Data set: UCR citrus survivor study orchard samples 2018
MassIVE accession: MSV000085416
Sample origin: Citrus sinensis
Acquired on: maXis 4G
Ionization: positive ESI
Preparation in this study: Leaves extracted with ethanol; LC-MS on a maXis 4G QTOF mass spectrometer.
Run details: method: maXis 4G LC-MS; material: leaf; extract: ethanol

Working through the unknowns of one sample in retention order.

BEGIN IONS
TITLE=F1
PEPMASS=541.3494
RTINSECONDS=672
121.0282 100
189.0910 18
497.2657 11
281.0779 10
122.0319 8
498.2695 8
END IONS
Tentative formulas, best first: C31H50NaO6+ (score 0.09, explains 60%). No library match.

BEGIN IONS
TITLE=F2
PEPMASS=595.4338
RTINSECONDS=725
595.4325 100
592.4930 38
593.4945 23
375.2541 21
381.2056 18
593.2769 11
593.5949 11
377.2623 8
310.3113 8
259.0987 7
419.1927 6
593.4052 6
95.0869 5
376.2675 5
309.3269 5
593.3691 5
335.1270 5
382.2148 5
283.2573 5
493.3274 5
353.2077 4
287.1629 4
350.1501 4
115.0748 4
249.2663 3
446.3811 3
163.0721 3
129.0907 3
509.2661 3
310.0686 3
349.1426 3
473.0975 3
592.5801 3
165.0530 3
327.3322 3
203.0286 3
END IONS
By mass alone: 129.0907 C7H13O2+, 115.0748 C6H11O2+. Formula: undetermined. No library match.

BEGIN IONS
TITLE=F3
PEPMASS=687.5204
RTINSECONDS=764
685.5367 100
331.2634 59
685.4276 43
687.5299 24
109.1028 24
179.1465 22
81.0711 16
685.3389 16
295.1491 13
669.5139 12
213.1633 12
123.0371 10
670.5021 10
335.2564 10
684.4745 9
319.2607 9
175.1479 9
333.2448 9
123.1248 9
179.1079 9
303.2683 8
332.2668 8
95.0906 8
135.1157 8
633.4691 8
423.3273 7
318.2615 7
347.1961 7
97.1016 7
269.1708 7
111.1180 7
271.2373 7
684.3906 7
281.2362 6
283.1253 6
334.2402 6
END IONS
Best ion formula, uncertain: C42H71O7+. A better scan would help confirm this.

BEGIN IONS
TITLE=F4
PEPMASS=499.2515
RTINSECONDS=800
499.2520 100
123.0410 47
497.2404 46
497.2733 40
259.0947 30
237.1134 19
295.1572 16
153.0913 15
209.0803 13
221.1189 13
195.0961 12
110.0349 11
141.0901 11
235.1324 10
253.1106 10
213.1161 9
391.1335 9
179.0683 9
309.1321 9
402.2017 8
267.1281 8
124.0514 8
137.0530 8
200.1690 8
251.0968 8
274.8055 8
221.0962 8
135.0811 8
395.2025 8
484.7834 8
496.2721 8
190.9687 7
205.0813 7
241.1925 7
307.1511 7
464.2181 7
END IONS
By mass alone: 153.0913 C9H13O2+, 110.0349 C4H4N3O+. Formula: undetermined. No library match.

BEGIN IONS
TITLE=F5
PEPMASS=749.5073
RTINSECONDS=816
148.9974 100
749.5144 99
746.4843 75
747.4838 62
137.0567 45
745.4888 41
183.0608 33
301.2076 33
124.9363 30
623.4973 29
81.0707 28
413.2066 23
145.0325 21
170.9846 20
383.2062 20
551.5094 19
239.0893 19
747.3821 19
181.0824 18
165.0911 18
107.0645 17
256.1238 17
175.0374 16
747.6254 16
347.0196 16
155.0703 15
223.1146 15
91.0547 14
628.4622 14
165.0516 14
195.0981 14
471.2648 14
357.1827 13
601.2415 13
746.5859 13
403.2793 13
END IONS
By mass alone: 165.0911 C10H13O2+, 155.0703 C8H11O3+, 91.0547 C7H7+. Formula: undetermined. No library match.

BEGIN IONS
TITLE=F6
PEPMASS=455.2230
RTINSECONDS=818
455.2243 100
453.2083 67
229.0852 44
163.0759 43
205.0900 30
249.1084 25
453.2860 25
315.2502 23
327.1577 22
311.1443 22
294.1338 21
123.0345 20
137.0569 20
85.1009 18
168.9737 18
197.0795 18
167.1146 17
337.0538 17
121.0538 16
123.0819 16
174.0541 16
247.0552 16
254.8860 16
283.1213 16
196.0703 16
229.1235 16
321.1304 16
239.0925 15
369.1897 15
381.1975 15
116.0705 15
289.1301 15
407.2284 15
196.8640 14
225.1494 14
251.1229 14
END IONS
By mass alone: 116.0705 C5H10NO2+, 85.1009 C6H13+. Formula: undetermined. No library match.
